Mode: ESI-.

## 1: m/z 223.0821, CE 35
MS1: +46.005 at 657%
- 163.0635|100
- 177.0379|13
Best ion formula, uncertain: C8H15O7-. Some main peaks are unassigned, so the spectrum may be mixed. Eluted at 7.5 min.

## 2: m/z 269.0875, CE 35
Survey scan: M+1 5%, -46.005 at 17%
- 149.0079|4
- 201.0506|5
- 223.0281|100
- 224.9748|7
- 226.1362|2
Best ion formula, uncertain: C9H17O9-. A better scan would help confirm this. Some main peaks are unassigned, so the spectrum may be mixed. Eluted at 7.6 min.

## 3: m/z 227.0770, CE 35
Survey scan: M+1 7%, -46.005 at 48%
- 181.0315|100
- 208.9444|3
Best ion formula, uncertain: C7H15O8-. Another ion of the same compound would help confirm this. Some main peaks are unassigned, so the spectrum may be mixed. Eluted at 7.6 min.

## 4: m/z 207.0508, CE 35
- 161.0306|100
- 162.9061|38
Best ion formula, uncertain: C7H11O7-. Another ion of the same compound would help confirm this. Some main peaks are unassigned, so the spectrum may be mixed. The spectrum may be mixed. Eluted at 7.7 min.

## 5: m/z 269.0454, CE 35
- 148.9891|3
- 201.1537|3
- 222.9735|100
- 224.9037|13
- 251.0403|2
Best ion formula, uncertain: C15H9O5-. A better scan would help confirm this. Some main peaks are unassigned, so the spectrum may be mixed. The spectrum may be mixed. Eluted at 7.7 min.

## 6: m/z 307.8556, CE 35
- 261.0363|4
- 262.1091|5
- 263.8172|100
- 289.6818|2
Likely inorganic or metal-containing ion. (p = 0.65). Eluted at 7.7 min.

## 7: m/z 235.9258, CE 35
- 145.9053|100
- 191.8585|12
Likely inorganic or metal-containing ion. A better scan would help confirm this. (p = 0.78). Eluted at 7.8 min.

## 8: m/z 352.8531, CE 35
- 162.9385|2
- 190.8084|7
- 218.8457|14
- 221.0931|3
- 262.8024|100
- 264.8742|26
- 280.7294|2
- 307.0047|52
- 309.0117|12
Likely inorganic or metal-containing ion. (p = 0.65). Eluted at 7.8 min.

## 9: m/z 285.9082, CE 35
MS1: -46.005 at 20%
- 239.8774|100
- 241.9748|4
Likely inorganic or metal-containing ion. (p = 0.65). Eluted at 7.9 min.

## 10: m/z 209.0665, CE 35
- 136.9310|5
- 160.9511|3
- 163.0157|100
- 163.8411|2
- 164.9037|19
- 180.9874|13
Best ion formula, uncertain: C7H13O7-. Another ion of the same compound would help confirm this. Some main peaks are unassigned, so the spectrum may be mixed. The spectrum may be mixed. Eluted at 7.9 min.

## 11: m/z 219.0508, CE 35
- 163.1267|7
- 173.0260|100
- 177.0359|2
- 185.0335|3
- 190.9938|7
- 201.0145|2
Best ion formula, uncertain: C8H11O7-. A better scan would help confirm this. Some main peaks are unassigned, so the spectrum may be mixed. The spectrum may be mixed. Eluted at 7.9 min.

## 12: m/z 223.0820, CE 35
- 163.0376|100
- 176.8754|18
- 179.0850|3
Ion formula C8H15O7-; adduct and structure open. A better scan would help confirm this. Some main peaks are unassigned, so the spectrum may be mixed. The spectrum may be mixed. Eluted at 8.0 min.

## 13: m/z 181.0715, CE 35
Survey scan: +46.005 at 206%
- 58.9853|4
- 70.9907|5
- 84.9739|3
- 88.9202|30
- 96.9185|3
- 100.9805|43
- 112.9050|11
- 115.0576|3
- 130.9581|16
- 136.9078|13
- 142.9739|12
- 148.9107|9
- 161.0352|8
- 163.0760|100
Best ion formula, uncertain: C6H13O6-. A better scan would help confirm this. Some main peaks are unassigned, so the spectrum may be mixed. Eluted at 8.1 min.

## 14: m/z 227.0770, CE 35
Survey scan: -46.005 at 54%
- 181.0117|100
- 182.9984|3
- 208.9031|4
Best ion formula, uncertain: C7H15O8-. Another ion of the same compound would help confirm this. Some main peaks are unassigned, so the spectrum may be mixed. Eluted at 8.1 min.

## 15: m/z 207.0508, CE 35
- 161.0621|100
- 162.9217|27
Best ion formula, uncertain: C7H11O7-. A better scan would help confirm this. Some main peaks are unassigned, so the spectrum may be mixed. Eluted at 8.1 min.

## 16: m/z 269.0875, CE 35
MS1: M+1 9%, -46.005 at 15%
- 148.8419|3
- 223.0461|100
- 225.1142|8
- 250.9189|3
Best ion formula, uncertain: C9H17O9-. Another ion of the same compound would help confirm this. (p = 0.84). Eluted at 8.2 min.
Assigned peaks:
223.0461 C7H11O8- (loss of C2H6O)

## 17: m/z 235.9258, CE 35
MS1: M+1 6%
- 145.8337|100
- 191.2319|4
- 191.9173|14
Likely inorganic or metal-containing ion. (p = 0.65). Eluted at 8.2 min.

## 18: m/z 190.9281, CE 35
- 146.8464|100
Likely inorganic or metal-containing ion. (p = 0.65). Eluted at 8.2 min.

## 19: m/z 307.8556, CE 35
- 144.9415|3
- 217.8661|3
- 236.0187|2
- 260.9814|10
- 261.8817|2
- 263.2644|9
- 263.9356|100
Likely inorganic or metal-containing ion. (p = 0.65). Eluted at 8.2 min.

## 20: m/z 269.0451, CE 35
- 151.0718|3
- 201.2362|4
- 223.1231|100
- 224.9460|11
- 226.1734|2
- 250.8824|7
Best ion formula, uncertain: C15H9O5-. Some main peaks are unassigned, so the spectrum may be mixed. The spectrum may be mixed. Eluted at 8.2 min.

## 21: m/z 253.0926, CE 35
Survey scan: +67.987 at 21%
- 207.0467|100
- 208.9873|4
Best ion formula, uncertain: C9H17O8-. Some main peaks are unassigned, so the spectrum may be mixed. Eluted at 8.3 min.

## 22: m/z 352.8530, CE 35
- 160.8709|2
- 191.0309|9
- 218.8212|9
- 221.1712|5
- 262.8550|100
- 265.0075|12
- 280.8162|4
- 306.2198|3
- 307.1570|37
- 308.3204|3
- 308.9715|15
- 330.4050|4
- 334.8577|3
Likely inorganic or metal-containing ion. A better scan would help confirm this. (p = 0.78). Eluted at 8.4 min.

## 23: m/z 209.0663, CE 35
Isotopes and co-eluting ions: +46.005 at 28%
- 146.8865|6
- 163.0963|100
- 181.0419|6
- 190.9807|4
Best ion formula, uncertain: C7H13O7-. Another ion of the same compound would help confirm this. Some main peaks are unassigned, so the spectrum may be mixed. Eluted at 8.4 min.

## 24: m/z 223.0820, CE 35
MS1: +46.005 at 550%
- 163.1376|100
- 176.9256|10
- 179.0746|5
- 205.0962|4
Best ion formula, uncertain: C8H15O7-. A better scan would help confirm this. Some main peaks are unassigned, so the spectrum may be mixed. Eluted at 8.5 min.

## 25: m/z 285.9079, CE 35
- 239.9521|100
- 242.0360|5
Likely inorganic or metal-containing ion. (p = 0.65). Eluted at 8.5 min.

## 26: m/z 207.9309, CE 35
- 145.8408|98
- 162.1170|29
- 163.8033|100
Likely inorganic or metal-containing ion. (p = 0.65). Eluted at 8.5 min.

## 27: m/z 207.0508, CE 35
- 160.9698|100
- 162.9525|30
Best ion formula, uncertain: C7H11O7-. Some main peaks are unassigned, so the spectrum may be mixed. The spectrum may be mixed. Eluted at 8.6 min.

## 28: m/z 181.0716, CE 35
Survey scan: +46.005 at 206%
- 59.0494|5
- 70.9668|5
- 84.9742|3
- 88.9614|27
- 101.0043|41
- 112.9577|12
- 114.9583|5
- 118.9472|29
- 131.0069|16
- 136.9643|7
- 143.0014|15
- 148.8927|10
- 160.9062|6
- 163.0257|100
Best ion formula, uncertain: C6H13O6-. Some main peaks are unassigned, so the spectrum may be mixed. Eluted at 8.6 min.

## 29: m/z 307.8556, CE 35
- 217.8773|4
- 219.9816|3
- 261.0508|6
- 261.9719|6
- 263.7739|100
Likely inorganic or metal-containing ion. (p = 0.65). Eluted at 8.6 min.

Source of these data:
Listed for the study as a whole: Petroselinum crispum, blank sample
Mass spectrometer: LTQ-FT (Thermo Fisher Scientific)
Run details: cultivar: Paramount; tissue: shoot; organism: Petroselinum crispum; treatment: cultivation shelf grown
Data set: LC-MS analysis of parsley
Repository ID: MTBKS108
